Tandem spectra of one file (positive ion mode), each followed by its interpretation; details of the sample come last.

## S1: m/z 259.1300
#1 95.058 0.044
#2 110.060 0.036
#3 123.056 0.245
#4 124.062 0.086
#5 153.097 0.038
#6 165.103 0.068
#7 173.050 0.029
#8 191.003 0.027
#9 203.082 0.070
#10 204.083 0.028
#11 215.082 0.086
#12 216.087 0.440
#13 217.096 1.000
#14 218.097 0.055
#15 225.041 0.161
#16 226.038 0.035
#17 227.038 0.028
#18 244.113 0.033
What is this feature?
No confident match or formula. Retention 9.5 min.

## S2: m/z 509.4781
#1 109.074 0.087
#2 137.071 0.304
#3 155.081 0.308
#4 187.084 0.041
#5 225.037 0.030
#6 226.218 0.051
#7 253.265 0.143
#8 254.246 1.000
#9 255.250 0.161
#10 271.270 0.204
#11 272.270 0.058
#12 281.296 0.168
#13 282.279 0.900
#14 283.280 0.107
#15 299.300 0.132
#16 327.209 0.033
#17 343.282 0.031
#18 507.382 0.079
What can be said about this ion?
Formula candidates: C30H61N4O2+ (score 0.10, explains 60%). Retention 11.7 min.

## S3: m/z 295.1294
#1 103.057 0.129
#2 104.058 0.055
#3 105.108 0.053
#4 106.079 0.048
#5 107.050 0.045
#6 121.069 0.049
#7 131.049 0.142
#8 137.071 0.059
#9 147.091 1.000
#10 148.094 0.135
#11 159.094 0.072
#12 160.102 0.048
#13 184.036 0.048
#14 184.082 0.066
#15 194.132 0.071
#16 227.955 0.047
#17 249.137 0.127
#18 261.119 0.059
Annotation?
C14H19N2O5+; most likely C14H18N2O5 as [M+H]+. No structure assigned. A better scan would help confirm this. Estimated probability 0.70. Retention 8.8 min.
Candidates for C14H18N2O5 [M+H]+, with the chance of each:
Glutamylphenylalanine, NC(CCC(=O)NC(Cc1ccccc1)C(=O)O)C(=O)O, p=0.36
other, p=0.64

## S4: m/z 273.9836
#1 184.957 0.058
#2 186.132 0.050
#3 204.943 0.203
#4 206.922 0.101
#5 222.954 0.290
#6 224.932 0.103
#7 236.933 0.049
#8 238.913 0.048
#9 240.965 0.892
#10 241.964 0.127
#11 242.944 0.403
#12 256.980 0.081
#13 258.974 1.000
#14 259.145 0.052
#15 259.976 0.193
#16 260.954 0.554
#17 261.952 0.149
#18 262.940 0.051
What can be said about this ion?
Reads as inorganic or metal-containing ion. Estimated probability 0.80. Retention 7.8 min.

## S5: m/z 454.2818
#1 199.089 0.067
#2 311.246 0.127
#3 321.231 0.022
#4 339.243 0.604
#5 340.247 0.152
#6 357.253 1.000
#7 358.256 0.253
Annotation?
No confident match or formula. Retention 10.7 min.

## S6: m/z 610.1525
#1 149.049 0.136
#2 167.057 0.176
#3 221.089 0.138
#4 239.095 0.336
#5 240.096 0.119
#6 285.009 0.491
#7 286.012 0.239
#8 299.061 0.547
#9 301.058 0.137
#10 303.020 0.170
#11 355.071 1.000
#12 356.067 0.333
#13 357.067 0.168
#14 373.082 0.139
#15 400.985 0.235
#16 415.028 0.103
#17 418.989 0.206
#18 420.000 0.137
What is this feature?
Reads as siloxane background ion. Estimated probability 0.95. Retention 12.2 min.

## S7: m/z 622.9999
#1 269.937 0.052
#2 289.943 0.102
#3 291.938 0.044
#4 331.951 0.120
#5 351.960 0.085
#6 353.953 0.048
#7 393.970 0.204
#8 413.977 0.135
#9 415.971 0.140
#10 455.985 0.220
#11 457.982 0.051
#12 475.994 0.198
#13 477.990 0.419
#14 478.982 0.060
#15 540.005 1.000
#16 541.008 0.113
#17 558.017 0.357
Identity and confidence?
Formula candidates: C21H19O18S2+ (score 0.10, explains 100%). Retention 6.9 min.

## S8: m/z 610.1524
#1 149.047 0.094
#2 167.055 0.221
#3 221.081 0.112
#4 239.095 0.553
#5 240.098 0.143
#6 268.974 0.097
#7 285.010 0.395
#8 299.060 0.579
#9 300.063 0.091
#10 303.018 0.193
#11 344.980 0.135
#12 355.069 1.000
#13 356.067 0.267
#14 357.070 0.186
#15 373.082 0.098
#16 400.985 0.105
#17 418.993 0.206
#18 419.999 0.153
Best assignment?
Reads as siloxane background ion. Estimated probability 0.95. Retention 12.2 min.

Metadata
Organism listed for the study: Colostethus panamansis
Mass spectrometer: maXis
Setting: ventral skin
Extract: ethyl acetate
Medium: R2A broth
Data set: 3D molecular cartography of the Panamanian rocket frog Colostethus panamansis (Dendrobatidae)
